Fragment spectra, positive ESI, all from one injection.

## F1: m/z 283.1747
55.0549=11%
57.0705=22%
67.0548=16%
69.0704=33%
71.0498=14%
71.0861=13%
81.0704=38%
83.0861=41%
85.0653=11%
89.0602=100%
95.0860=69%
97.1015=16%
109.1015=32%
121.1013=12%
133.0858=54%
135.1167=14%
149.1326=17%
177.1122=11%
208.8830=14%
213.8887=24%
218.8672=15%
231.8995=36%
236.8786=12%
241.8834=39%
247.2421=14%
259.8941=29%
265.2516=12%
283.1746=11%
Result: Peaks explained: 95.0860 C7H11+, 89.0602 C4H9O2+. [M+H]+ of C12H26O7, probably Hexaethylene glycol, OCCOCCOCCOCCOCCOCCO. Likely class: Organooxygen compounds. (p = 0.73). RT = 6.6 min.
Candidates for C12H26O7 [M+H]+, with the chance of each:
- 0.73 Hexaethylene glycol, OCCOCCOCCOCCOCCOCCO
- 0.27 not listed

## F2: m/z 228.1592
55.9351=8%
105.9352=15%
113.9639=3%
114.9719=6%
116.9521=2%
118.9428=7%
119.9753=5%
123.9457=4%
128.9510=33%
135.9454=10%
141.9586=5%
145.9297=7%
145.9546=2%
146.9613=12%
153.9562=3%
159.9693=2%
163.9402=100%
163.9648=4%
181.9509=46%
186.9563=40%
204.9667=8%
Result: Likely inorganic or metal-containing ion. (p = 0.80). RT = 7.1 min

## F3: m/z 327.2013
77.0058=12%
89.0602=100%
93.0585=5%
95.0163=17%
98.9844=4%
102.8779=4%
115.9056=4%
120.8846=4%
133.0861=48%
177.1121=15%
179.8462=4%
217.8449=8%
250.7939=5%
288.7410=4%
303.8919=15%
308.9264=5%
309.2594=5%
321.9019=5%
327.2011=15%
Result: [M+H]+ of C14H30O8; best candidate, uncertain: heptaethylene glycol, OCCOCCOCCOCCOCCOCCOCCO. Another ion of the same compound would help confirm this. (p = 0.55). RT = 7.1 min

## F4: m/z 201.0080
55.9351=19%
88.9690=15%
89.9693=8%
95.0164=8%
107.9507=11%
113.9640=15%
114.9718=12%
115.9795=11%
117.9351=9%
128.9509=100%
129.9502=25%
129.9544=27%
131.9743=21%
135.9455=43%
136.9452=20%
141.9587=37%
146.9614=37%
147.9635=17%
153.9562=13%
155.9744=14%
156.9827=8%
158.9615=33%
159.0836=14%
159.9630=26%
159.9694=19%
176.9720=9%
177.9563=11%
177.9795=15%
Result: Likely inorganic or metal-containing ion. (p = 0.80). RT = 7.2 min

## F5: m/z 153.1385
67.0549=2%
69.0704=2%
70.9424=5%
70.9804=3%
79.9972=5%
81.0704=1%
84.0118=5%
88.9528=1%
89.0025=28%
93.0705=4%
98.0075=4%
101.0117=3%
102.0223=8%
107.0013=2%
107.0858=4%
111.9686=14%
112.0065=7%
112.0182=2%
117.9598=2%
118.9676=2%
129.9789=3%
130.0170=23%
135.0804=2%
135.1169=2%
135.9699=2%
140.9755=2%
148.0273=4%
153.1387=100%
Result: The ion is C9H17N2+. Another ion of the same compound would help confirm this. RT = 7.2 min

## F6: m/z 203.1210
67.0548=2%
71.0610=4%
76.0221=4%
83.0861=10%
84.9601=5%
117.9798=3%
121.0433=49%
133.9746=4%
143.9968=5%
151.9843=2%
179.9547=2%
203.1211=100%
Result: Assigned ions: 121.0433 C3H9N2OS+, 83.0861 C6H11+, 76.0221 C2H6NS+, 71.0610 C3H7N2+, 67.0548 C5H7+. Likely formula C9H18N2OS ([M+H]+, ion C9H19N2OS+). (p = 0.84). RT = 7.2 min

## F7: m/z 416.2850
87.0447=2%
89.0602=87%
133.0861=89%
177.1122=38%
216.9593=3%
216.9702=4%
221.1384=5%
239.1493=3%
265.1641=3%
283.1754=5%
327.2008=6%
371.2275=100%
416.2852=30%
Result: Mass differences fit C2H7N to 371.2275. Likely formula C18H38O9 ([M+NH4]+, ion C18H42NO9+). Likely class: Organooxygen compounds. (p = 0.83). RT = 7.5 min.
Candidates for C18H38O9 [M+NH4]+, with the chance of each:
- 0.41 3,6,9,12,15,18,21,24-octaoxahexacosan-1-ol, CCOCCOCCOCCOCCOCCOCCOCCOCCO
- 0.59 not listed

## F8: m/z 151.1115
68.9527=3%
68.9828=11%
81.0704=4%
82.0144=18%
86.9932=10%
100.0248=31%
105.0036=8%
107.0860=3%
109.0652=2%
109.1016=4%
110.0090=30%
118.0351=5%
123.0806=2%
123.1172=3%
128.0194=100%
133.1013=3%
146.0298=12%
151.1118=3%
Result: Likely formula C10H14O ([M+H]+, ion C10H15O+). Much of the strong signal is not assigned to this ion. RT = 7.5 min

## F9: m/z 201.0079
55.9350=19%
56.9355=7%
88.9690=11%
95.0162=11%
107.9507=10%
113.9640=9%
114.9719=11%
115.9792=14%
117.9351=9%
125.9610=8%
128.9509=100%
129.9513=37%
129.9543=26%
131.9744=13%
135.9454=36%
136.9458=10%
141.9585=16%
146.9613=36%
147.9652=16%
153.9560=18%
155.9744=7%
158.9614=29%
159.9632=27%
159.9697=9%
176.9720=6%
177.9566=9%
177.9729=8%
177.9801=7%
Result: Likely inorganic or metal-containing ion. (p = 0.80). RT = 7.5 min

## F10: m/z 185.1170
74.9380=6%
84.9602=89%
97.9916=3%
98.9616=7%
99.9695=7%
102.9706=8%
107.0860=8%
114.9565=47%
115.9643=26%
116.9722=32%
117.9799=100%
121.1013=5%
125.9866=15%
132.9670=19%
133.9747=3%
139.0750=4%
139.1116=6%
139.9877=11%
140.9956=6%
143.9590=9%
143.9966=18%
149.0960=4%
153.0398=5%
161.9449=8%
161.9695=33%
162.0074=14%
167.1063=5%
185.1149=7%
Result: Best ion formula, uncertain: C10H17O3+. Another ion of the same compound would help confirm this. Much of the strong signal is not assigned to this ion. RT = 7.6 min

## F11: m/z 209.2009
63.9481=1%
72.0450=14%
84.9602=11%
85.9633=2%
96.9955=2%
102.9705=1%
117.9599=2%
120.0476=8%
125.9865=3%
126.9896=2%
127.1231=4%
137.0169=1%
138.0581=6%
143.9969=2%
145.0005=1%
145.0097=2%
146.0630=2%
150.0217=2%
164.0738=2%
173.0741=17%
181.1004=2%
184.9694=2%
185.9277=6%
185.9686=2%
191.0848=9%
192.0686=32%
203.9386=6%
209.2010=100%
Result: By mass alone: 127.1231 C7H15N2+. No formula scored well. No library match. RT = 7.7 min

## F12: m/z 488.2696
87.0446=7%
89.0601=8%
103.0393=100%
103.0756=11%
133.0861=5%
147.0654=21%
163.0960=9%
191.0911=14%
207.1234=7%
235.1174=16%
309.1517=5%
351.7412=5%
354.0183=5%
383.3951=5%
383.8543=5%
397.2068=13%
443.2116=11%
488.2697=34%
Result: Mass differences fit C3H9NO2 to 397.2068. Likely formula C20H38O12 ([M+NH4]+, ion C20H42NO12+). Likely class: Carboxylic acids and derivatives. (p = 0.87). RT = 8.0 min.
Candidates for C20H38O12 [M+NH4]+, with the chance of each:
- 0.15 CCOC(=O)COCCOCCOCCOCCOCCOCCOCCOCC(=O)O (in silico)
- 0.13 COC(=O)CCOCCOCCOCCOCCOCCOCCOCCOCC(=O)O
- 0.04 COC(=O)COCCOCCOCCOCCOCCOCCOCCOCC(=O)OC
- 0.03 CC(=O)OCCOCCOCCOCCOCCOCCOCCOCCOCC(=O)O
- 0.65 not listed

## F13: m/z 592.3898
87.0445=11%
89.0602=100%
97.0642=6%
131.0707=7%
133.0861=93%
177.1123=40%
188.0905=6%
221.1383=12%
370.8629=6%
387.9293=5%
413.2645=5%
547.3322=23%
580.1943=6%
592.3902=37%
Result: Assigned ions: 547.3322 C24H51O13+, 221.1383 C10H21O5+, 177.1123 C8H17O4+, 133.0861 C6H13O3+, 89.0602 C4H9O2+, 87.0445 C4H7O2+. Likely formula C26H54O13 ([M+NH4]+, ion C26H58NO13+). Likely class: Organooxygen compounds. (p = 0.76). RT = 8.3 min.
Candidates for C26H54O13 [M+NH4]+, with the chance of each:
- 0.43 CCOCCOCCOCCOCCOCCOCCOCCOCCOCCOCCOCCOCCO
- 0.05 OCCOCCOCCOCCOCCOCCCCOCCOCCOCCOCCOCCOCCO
- 0.52 not listed

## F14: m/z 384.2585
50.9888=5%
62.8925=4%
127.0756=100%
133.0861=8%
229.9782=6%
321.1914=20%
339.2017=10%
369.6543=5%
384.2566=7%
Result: Tentative formulas, best first: C17H38NO8+ (70% of fragment height). The first would be C17H34O8 as [M+NH4]+. Assuming C17H38NO8+: fragments: 339.2017 C15H31O8+, 321.1914 C15H29O7+, 133.0861 C6H13O3+, 127.0756 C7H11O2+. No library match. RT = 8.4 min

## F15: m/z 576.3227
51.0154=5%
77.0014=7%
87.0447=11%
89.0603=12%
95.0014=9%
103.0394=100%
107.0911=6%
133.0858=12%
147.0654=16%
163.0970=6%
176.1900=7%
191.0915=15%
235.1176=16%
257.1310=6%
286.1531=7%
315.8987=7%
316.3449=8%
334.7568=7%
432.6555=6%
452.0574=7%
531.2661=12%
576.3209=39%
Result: Mass differences fit C2H7N to 531.2661. Main product ions: 531.2661 C22H43O14+, 235.1176 C10H19O6+, 191.0915 C8H15O5+, 147.0654 C6H11O4+, 133.0858 C6H13O3+, 103.0394 C4H7O3+. Likely formula C24H46O14 ([M+NH4]+, ion C24H50NO14+). (p = 0.78). RT = 8.4 min.
Candidates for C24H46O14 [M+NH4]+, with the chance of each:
- 0.26 COC(=O)CCOCCOCCOCCOCCOCCOCCOCCOCCOCCOCC(=O)O
- 0.14 O=CCOCCOCCOCCOCCOCCOCCOCCOCCOCCOCCOCC(=O)O
- 0.14 CC(=O)OCCOCCOCCOCCOCCOCCOCCOCCOCCOCCOCC(=O)O
- 0.04 COC(=O)COCCOCCOCCOCCOCCOCCOCCOCCOCCOCC(=O)OC
- 0.42 not listed

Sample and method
MS platform: Q Exactive
Sample: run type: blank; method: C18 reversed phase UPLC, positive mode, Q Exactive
Title: Massive Cotton pos gutcontent faeces
